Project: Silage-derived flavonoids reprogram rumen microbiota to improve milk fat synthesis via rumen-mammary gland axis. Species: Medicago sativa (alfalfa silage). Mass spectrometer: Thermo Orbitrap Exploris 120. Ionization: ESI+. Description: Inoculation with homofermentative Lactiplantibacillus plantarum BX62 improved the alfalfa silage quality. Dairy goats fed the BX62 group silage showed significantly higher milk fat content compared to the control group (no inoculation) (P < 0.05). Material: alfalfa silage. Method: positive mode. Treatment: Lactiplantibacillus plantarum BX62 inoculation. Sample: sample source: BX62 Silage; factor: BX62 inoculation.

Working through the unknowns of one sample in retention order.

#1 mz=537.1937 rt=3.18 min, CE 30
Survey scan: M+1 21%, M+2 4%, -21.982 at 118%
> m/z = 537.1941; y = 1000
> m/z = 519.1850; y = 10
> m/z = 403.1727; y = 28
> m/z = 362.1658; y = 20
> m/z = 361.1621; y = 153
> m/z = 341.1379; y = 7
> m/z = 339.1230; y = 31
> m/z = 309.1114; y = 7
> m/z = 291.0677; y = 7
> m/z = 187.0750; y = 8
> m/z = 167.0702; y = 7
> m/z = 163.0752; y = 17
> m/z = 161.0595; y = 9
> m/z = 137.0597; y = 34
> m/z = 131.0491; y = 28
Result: Ion C24H34NaO12+, likely [M+Na]+ of C24H34O12; structure open. Confidence 0.84.
Peaks:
- m/z 131.0491 C9H7O+
- m/z 137.0597 C8H9O2+
- m/z 161.0595 C10H9O2+
- m/z 163.0752 C10H11O2+
- m/z 167.0702 C9H11O3+
- m/z 187.0750 C12H11O2+
- m/z 291.0677 C9H16NaO9+
- m/z 361.1621 C18H26NaO6+ loss of C6H8O6
- m/z 403.1727 C20H28NaO7+ loss of C4H6O5
- m/z 519.1850 C24H32NaO11+ loss of H2O
- m/z 537.1941 C24H34NaO12+ precursor

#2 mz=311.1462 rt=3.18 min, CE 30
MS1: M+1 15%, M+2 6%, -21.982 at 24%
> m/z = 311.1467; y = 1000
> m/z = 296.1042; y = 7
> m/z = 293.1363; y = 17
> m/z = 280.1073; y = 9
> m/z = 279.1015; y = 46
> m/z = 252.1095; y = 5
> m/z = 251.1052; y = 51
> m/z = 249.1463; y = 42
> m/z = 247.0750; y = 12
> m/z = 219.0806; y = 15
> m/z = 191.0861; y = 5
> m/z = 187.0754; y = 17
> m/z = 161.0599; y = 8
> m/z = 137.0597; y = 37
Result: Ion C14H24NaO6+, likely [M+Na]+ of C14H24O6; structure open.

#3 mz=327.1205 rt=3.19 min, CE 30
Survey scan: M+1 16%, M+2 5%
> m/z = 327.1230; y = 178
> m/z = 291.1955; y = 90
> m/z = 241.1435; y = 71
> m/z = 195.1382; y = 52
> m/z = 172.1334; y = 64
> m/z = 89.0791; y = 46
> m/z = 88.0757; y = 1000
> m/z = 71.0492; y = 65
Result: Ion formula C14H24KO6+; adduct and structure open. Another ion of the same compound would help confirm this. Much of the strong signal is not assigned to this ion.

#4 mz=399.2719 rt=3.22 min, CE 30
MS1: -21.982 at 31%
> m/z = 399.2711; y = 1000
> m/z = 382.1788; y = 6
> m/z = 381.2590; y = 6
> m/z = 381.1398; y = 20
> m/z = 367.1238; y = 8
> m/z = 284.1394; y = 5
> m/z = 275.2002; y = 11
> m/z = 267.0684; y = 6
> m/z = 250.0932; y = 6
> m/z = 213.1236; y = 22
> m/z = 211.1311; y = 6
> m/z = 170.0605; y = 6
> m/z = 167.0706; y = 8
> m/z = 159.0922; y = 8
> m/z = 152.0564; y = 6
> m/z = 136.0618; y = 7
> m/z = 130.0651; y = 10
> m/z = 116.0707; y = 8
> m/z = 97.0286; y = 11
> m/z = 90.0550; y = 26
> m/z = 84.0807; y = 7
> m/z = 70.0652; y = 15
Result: By mass alone: 167.0706 C9H11O3+, 159.0922 C10H11N2+, 136.0618 C5H6N5+, 130.0651 C9H8N+, 116.0707 C5H10NO2+, 97.0286 C5H5O2+, 90.0550 C3H8NO2+, 84.0807 C5H10N+, 70.0652 C4H8N+. Often a marker: 159.0922 (tryptophan immonium), 136.0618 (protonated adenine), 130.0651 (indole methylene); isomers are possible.

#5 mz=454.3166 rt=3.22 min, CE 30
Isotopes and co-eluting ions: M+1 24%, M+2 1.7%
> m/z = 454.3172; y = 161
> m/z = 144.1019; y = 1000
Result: Formula candidates: C25H44NO6+ (84% of fragment height). By mass alone: 144.1019 C7H14NO2+.

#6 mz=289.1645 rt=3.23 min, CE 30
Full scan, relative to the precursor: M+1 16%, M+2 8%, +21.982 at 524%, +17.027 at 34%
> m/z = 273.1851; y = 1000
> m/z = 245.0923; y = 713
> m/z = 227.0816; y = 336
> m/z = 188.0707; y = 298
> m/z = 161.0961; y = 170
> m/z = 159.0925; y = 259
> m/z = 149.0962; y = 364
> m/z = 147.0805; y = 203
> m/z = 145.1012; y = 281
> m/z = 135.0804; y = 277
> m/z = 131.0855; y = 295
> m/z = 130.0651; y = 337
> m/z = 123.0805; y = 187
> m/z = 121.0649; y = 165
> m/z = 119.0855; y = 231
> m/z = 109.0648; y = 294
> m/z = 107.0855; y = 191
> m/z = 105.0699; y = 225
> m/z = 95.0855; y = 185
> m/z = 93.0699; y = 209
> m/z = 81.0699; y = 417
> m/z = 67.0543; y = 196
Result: Ion C14H25O6+, likely [M+H]+ of C14H24O6; structure open. A better scan would help confirm this. Confidence 0.92.
Peaks:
- m/z 67.0543 C5H7+
- m/z 81.0699 C6H9+
- m/z 93.0699 C7H9+ loss of C7H16O6
- m/z 95.0855 C7H11+ loss of C7H14O6
- m/z 105.0699 C8H9+ loss of C6H16O6
- m/z 107.0855 C8H11+ loss of C6H14O6
- m/z 109.0648 C7H9O+ loss of C7H16O5
- m/z 119.0855 C9H11+ loss of C5H14O6
- m/z 121.0649 C8H9O+ loss of C6H16O5
- m/z 123.0805 C8H11O+ loss of C6H14O5
- m/z 131.0855 C10H11+ loss of C4H14O6
- m/z 135.0804 C9H11O+ loss of C5H14O5
- m/z 145.1012 C11H13+ loss of C3H12O6
- m/z 147.0805 C10H11O+ loss of C4H14O5
- m/z 149.0962 C10H13O+ loss of C4H12O5
- m/z 161.0961 C11H13O+ loss of C3H12O5
Chance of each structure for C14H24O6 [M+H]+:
- 3,10-dihydroxy-4,9-dimethyldodec-6-enedioic acid, CC(CC=CCC(C)C(O)CC(=O)O)C(O)CC(=O)O (0.27)
- other (0.73)

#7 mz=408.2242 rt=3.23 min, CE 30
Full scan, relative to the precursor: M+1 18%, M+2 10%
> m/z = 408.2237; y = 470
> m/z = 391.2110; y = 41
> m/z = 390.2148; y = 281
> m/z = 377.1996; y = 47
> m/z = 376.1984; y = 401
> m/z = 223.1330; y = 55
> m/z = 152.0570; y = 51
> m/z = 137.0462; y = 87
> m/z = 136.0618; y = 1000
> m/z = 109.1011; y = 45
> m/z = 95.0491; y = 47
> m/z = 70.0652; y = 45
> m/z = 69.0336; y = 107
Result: Tentative composition C19H30N5O5+. Confidence 0.53.
Peaks:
- m/z 69.0336 C4H5O+
- m/z 70.0652 C4H8N+
- m/z 95.0491 C6H7O+
- m/z 109.1011 C8H13+
- m/z 136.0618 C5H6N5+
- m/z 137.0462 C5H5N4O+
- m/z 152.0570 C5H6N5O+
- m/z 223.1330 C13H19O3+ loss of C6H11N5O2
- m/z 376.1984 C18H26N5O4+ loss of CH4O
- m/z 390.2148 C19H28N5O4+ loss of H2O
- m/z 408.2237 C19H30N5O5+ precursor

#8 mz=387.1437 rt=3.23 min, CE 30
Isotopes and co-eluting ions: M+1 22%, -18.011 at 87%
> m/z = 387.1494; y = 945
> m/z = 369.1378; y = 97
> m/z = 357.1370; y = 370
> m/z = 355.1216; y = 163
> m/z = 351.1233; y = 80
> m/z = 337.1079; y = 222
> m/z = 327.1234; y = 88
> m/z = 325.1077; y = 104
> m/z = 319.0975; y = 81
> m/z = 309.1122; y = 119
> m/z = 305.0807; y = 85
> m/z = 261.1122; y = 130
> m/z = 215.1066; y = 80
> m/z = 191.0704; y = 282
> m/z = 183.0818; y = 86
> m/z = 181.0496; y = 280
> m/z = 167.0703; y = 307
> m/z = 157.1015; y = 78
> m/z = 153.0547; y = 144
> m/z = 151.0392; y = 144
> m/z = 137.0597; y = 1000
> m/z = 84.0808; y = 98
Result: By mass alone: 157.1015 C12H13+, 153.0547 C8H9O3+, 84.0808 C5H10N+.

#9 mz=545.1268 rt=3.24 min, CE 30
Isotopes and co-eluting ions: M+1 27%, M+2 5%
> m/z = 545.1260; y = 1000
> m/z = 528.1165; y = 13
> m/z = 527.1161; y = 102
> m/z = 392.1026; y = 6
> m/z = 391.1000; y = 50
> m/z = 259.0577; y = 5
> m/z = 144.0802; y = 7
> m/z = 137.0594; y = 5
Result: Ion C24H26NaO13+, likely [M+Na]+ of C24H26O13; structure open. Confidence 0.84.
Peaks:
- m/z 137.0594 C8H9O2+
- m/z 259.0577 C12H12NaO5+
- m/z 391.1000 C17H20NaO9+ loss of C7H6O4
- m/z 527.1161 C24H24NaO12+ loss of H2O
- m/z 545.1260 C24H26NaO13+ precursor
Chance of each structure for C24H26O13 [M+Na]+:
- O=C(OCC1(O)COC(OC2C(Oc3ccc(O)c(C(=O)O)c3)OCC(O)C2O)C1O)c1ccccc1 (in silico) (0.14)
- other (0.86)

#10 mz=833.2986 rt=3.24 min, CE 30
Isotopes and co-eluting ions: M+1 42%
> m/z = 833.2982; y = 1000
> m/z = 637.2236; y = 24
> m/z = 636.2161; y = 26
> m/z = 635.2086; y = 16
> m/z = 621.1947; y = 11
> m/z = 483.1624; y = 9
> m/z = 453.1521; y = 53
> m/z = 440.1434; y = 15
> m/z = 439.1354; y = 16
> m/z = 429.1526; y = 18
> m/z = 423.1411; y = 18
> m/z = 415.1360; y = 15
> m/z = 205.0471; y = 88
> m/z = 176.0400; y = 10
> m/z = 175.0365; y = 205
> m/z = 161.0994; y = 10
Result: Ion C42H50NaO16+, likely [M+Na]+ of C42H50O16; structure open. Confidence 0.79.
Peaks:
- m/z 175.0365 C8H8NaO3+
- m/z 205.0471 C9H10NaO4+
- m/z 415.1360 C20H24NaO8+
- m/z 423.1411 C22H24NaO7+
- m/z 439.1354 C22H24NaO8+
- m/z 453.1521 C23H26NaO8+
- m/z 483.1624 C24H28NaO9+
- m/z 635.2086 C32H36NaO12+ loss of C10H14O4
- m/z 636.2161 C32H37NaO12+•
- m/z 637.2236 C32H38NaO12+ loss of C10H12O4
- m/z 833.2982 C42H50NaO16+ precursor
Chance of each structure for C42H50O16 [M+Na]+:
- COc1cc(C(O)C(CO)Oc2c(OC)cc(C3OCC4C(c5cc(OC)c(OC(CO)C(O)c6ccc(O)c(OC)c6)c(OC)c5)OCC34)cc2OC)ccc1O (0.22)
- COc1cc(C(O)C(CO)Oc2ccc(C(O)C(CO)Oc3c(OC)cc(C4OCC5C(c6cc(OC)c(O)c(OC)c6)OCC45)cc3OC)cc2OC)ccc1O (0.06)
- COc1cc(C(O)C(CO)Oc2c(OC)cc(C(O)C(CO)Oc3c(OC)cc(C4Oc5c(OC)cc(C=CCO)cc5C4CO)cc3OC)cc2OC)ccc1O (0.05)
- COc1cc(C(O)C(CO)Oc2c(OC)cc(C3OCC4C(c5cc(OC)c(OC(CO)C(O)c6cccc(O)c6OC)c(OC)c5)OCC34)cc2OC)ccc1O (0.04)
- other (0.63)

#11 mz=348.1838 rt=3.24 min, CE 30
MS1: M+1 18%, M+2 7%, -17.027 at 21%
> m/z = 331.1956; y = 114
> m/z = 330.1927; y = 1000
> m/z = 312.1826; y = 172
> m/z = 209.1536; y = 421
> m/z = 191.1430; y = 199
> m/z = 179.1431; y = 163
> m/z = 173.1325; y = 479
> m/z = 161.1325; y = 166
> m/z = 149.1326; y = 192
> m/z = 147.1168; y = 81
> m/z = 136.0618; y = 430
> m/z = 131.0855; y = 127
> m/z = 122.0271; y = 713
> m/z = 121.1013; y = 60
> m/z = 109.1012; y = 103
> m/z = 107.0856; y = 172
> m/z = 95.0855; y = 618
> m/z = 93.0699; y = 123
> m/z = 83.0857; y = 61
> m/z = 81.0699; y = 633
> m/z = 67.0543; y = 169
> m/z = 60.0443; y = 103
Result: By mass alone: 173.1325 C13H17+, 161.1325 C12H17+, 149.1326 C11H17+, 147.1168 C11H15+, 136.0618 C5H6N5+, 131.0855 C10H11+, 121.1013 C9H13+, 109.1012 C8H13+, 107.0856 C8H11+, 95.0855 C7H11+, 93.0699 C7H9+, 83.0857 C6H11+, 81.0699 C6H9+, 67.0543 C5H7+, 60.0443 C2H6NO+. Often a marker: 136.0618 (protonated adenine); isomers are possible.

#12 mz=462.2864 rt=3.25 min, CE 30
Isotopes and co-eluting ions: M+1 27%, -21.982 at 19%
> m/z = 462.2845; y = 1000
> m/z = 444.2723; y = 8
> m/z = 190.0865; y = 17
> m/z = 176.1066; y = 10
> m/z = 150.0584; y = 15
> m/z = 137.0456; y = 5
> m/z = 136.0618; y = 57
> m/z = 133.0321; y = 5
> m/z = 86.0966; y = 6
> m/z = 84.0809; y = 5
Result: By mass alone: 137.0456 C5H5N4O+, 136.0618 C5H6N5+, 86.0966 C5H12N+, 84.0809 C5H10N+. Often a marker: 136.0618 (protonated adenine); isomers are possible.

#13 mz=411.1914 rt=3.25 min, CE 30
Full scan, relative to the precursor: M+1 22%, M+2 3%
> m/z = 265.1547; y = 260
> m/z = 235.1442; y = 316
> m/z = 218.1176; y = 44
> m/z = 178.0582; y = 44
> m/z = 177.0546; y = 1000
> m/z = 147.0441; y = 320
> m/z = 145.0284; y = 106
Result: [M+H]+ of C23H26N2O5, probably COc1cc(C=CC(=O)NCCCCNC(=O)C=Cc2ccc(O)cc2)ccc1O. Class: Cinnamic acids and derivatives. Confidence 0.71.
Peaks:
- m/z 145.0284 C9H5O2+
- m/z 147.0441 C9H7O2+ coumaroyl acylium
- m/z 177.0546 C10H9O3+ feruloyl acylium
- m/z 218.1176 C13H16NO2+ (piece *CCCCNC(=O)C=Cc1ccc(O)cc1)
- m/z 235.1442 C13H19N2O2+ (piece *NCCCCNC(=O)C=Cc1ccc(O)cc1)
- m/z 265.1547 C14H21N2O3+ loss of C9H6O2
Chance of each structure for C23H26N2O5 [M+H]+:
- COc1cc(C=CC(=O)NCCCCNC(=O)C=Cc2ccc(O)cc2)ccc1O (0.71)
- Coumaroyl feruloylputrescine, COc1cc(C=CC(=O)N(CCCCN)C(=O)C=Cc2ccc(O)cc2)ccc1O (0.04)
- other (0.25)

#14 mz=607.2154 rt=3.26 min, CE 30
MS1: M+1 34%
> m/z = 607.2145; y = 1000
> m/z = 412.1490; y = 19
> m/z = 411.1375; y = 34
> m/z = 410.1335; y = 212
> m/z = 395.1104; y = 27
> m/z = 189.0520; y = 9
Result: Ion C31H36NaO11+, likely [M+Na]+ of C31H36O11; structure open. Class: Furanoid lignans. Confidence 0.95.
Peaks:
- m/z 189.0520 C9H10NaO3+
- m/z 395.1104 C20H20NaO7+
- m/z 410.1335 C21H23NaO7+•
- m/z 607.2145 C31H36NaO11+ precursor
Chance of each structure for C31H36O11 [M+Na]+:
- buddlenol B, COc1cc(C(O)C(CO)Oc2c(OC)cc(C3Oc4c(OC)cc(C=CCO)cc4C3CO)cc2OC)ccc1O (0.25)
- Hedyotol C, COc1cc(C(O)C(CO)Oc2c(OC)cc(C3OCC4C(c5ccc(O)c(OC)c5)OCC34)cc2OC)ccc1O (0.23)
- other (0.52)

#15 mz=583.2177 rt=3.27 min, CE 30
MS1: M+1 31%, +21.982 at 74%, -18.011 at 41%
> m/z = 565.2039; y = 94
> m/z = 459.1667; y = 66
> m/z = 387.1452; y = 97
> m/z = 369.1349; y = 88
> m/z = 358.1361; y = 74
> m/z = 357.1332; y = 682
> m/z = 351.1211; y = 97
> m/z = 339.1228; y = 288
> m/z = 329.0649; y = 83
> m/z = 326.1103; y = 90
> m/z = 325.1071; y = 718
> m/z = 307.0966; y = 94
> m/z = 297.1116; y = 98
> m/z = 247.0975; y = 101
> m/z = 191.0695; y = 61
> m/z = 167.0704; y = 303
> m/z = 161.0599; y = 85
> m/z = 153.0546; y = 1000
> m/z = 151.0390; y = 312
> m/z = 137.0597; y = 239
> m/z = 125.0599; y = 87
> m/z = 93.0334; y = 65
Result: Tentative composition C31H35O11+. Confidence 0.81.
Peaks:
- m/z 93.0334 C6H5O+
- m/z 125.0599 C7H9O2+
- m/z 137.0597 C8H9O2+
- m/z 151.0390 C8H7O3+
- m/z 153.0546 C8H9O3+
- m/z 161.0599 C10H9O2+
- m/z 167.0704 C9H11O3+
- m/z 191.0695 C11H11O3+
- m/z 247.0975 C14H15O4+
- m/z 297.1116 C18H17O4+
- m/z 307.0966 C19H15O4+
- m/z 325.1071 C19H17O5+
- m/z 329.0649 C17H13O7+
- m/z 339.1228 C20H19O5+
- m/z 351.1211 C21H19O5+
- m/z 357.1332 C20H21O6+
- m/z 369.1349 C21H21O6+
- m/z 387.1452 C21H23O7+ loss of C10H12O4
- m/z 459.1667 C24H27O9+ loss of C7H8O2
